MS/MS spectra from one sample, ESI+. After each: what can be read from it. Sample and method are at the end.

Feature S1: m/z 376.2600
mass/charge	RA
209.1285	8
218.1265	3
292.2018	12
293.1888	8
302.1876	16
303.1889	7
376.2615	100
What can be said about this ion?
The ion is C21H34N3O3+. This scan alone may not settle the call. Elutes at 5.1 min.

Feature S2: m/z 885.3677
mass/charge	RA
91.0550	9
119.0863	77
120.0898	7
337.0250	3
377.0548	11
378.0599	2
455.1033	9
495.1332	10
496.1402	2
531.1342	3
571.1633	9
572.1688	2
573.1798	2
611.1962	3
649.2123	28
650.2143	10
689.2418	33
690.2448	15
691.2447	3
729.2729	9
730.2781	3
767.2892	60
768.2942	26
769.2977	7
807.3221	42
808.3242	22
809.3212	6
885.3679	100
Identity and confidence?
Neutral losses: C6H6 to 807.3221. By mass alone: 119.0863 C9H11+, 91.0550 C7H7+. Formula: undetermined. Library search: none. Elutes at 6.7 min.

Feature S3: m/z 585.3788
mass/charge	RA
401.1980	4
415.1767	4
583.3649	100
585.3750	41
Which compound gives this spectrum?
Formula candidates: C35H53O7+ (71% of fragment height); C28H58O10P+ (77% of fragment height). If right, neutral C35H52O7, [M+H]+. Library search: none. Elutes at 6.8 min.

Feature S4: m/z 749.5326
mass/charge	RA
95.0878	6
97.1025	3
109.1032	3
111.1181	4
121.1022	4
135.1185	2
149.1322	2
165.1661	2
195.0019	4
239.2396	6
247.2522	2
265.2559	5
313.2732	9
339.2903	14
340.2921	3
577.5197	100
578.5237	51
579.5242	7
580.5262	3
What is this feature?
Best ion formula, uncertain: C40H78O10P+. Elutes at 6.2 min.
Peak formulas, by exact mass: 577.5197 C37H69O4+ (C3H9O6P lost); 339.2903 C21H39O3+; 265.2559 C18H33O+; 239.2396 C16H31O+; 121.1022 C9H13+

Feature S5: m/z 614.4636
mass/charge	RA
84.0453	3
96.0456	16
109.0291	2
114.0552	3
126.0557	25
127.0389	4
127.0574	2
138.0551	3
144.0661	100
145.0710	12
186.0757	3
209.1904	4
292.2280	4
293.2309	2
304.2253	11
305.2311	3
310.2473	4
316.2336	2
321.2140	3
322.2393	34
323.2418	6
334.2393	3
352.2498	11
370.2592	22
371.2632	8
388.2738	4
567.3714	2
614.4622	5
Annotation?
By mass alone: 144.0661 C6H10NO3+, 96.0456 C5H6NO+. Formula: undetermined. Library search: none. Elutes at 6.9 min.

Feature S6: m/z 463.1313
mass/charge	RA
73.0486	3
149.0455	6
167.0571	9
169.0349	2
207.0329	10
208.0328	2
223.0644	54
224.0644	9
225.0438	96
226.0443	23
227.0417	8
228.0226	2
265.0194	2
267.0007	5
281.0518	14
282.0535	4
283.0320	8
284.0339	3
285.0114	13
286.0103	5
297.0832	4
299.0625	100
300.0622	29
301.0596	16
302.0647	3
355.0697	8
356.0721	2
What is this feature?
Formula: undetermined. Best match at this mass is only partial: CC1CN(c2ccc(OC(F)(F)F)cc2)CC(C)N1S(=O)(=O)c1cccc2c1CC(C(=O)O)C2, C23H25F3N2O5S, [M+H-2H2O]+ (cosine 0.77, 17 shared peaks). Elutes at 5.9 min.

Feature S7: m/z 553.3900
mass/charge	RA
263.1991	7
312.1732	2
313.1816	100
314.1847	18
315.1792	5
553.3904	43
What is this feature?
Ion C30H58NaO5S+, likely [M+Na]+ of C30H58O5S; structure open. Confidence 0.71. Elutes at 7.6 min.
Peak formulas, by exact mass: 553.3904 C30H58NaO5S+ precursor; 313.1816 C15H30NaO3S+; 263.1991 C15H28NaO2+
Ranked candidates for C30H58O5S [M+Na]+: 0.37 Didodecyl 3,3'-sulphinylbispropionate, CCCCCCCCCCCCOC(=O)CC[S+]([O-])CCC(=O)OCCCCCCCCCCCC; 0.63 other

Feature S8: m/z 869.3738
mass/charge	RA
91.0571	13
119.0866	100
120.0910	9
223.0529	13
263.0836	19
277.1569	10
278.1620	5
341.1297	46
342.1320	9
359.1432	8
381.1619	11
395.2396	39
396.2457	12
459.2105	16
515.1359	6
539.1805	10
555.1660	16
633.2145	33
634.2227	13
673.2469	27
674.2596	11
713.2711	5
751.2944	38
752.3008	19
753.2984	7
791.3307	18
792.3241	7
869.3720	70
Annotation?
Neutral losses: C6H6 to 791.3307. By mass alone: 119.0866 C9H11+. Formula: undetermined. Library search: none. Elutes at 7.3 min.

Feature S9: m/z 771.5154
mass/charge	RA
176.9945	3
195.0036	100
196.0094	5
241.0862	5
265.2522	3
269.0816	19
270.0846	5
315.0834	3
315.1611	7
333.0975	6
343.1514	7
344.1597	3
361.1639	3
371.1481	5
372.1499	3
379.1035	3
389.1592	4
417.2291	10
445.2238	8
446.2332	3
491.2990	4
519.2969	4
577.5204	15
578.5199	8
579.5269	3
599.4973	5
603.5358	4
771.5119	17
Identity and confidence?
Ion C40H77NaO10P+, likely [M+Na]+ of C40H77O10P; structure open. Likely class: Glycerophospholipids. Confidence 0.90. Elutes at 7.2 min.
Peak formulas, by exact mass: 771.5119 C40H77NaO10P+ precursor; 445.2238 C18H38O10P+; 315.1611 C19H23O4+; 195.0036 C3H9NaO6P+

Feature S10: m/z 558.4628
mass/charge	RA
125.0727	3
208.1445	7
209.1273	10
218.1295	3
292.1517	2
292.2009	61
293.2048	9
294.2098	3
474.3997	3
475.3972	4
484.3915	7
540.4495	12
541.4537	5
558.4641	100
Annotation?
Best ion formula, uncertain: C34H60N3O3+. Another ion of the same compound would help confirm this. Elutes at 7.1 min.

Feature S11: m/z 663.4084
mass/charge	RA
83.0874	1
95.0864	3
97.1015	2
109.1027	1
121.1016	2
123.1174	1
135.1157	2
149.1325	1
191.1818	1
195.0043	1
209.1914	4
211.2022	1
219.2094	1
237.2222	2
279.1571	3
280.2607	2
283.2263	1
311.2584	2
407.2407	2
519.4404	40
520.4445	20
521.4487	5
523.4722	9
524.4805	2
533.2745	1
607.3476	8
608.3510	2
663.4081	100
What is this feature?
Best ion formula, uncertain: C35H60NaO10+. This scan alone may not settle the call. Elutes at 6.9 min.

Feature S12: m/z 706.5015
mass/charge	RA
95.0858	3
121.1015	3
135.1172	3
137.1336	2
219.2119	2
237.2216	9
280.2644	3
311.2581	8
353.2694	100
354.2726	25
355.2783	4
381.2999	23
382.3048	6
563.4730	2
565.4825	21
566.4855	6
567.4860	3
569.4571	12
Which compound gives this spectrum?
The ion is C37H73NO9P+. This scan alone may not settle the call. Confidence 0.94. Elutes at 7.2 min.
Peak formulas, by exact mass: 569.4571 C30H66O7P+ (C7H7NO2 lost); 353.2694 C21H37O4+; 237.2216 C16H29O+

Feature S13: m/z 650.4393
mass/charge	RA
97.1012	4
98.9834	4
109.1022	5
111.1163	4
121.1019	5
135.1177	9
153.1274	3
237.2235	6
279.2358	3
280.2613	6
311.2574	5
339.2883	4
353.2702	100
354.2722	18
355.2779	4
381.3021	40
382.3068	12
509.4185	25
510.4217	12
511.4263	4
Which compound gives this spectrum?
By mass alone: 135.1177 C10H15+, 121.1019 C9H13+. Formula: undetermined. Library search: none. Elutes at 6.2 min.

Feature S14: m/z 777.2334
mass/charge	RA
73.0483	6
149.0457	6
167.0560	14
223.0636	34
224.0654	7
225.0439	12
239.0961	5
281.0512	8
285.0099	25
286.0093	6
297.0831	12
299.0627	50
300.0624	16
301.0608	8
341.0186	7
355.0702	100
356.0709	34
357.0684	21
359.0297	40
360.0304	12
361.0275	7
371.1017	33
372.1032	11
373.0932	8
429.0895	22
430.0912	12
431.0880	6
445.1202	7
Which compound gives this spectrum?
Reads as siloxane background ion. Confidence 0.95. Elutes at 7.4 min.

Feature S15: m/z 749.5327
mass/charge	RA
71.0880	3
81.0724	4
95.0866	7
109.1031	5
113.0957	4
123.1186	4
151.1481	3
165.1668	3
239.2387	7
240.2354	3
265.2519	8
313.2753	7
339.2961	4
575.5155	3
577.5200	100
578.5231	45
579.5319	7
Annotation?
Best ion formula, uncertain: C40H78O10P+. Elutes at 5.8 min.
Peak formulas, by exact mass: 577.5200 C37H69O4+ (C3H9O6P lost); 313.2753 C19H37O3+; 239.2387 C16H31O+; 95.0866 C7H11+

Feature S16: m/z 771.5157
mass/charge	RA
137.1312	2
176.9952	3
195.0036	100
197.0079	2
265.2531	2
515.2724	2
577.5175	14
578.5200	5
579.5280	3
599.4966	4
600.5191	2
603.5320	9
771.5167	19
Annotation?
Ion C40H77NaO10P+, likely [M+Na]+ of C40H77O10P; structure open. Likely class: Glycerophospholipids. Confidence 0.88. Elutes at 6.2 min.
Peak formulas, by exact mass: 771.5167 C40H77NaO10P+ precursor; 195.0036 C3H9NaO6P+

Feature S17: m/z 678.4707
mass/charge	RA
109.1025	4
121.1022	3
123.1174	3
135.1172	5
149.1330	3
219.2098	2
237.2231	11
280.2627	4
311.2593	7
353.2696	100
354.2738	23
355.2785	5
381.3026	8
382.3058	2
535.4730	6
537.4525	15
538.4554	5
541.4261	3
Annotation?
Best ion formula, uncertain: C35H69NO9P+. This scan alone may not settle the call. Confidence 0.78. Elutes at 6.6 min.
Peak formulas, by exact mass: 537.4525 C33H61O5+ (C2H8NO4P lost); 535.4730 C34H63O4+ (CH6NO5P lost); 381.3026 C23H41O4+; 353.2696 C21H37O4+; 311.2593 C19H35O3+; 237.2231 C16H29O+; 135.1172 C10H15+

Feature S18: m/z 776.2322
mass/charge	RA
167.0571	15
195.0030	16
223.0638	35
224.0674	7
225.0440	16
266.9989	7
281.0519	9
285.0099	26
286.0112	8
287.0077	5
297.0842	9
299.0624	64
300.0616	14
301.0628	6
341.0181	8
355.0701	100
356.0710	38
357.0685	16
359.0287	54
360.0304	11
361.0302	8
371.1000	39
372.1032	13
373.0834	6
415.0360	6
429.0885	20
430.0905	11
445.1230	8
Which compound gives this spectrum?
Reads as siloxane background ion. Confidence 0.95. Elutes at 7.4 min.

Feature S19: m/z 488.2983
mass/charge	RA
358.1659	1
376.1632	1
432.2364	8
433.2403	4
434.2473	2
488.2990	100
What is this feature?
Best ion formula, uncertain: C26H43NNaO6+. This scan alone may not settle the call. Confidence 0.87. Elutes at 6.0 min.
Peak formulas, by exact mass: 488.2990 C26H43NNaO6+ precursor; 432.2364 C22H35NNaO6+ (C4H8 lost); 358.1659 C18H25NNaO5+ (C8H18O lost)

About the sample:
Organism or sample type: Escherichia coli
Acquired on: impact HD
Run details: strain: BL21; genotype: carries pCap05 vector with Akkermansia BGC; extract: methanol-water (4:1)
Data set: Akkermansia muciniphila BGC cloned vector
Tags: Gut microbiome, Akkermansia muciniphila
Repository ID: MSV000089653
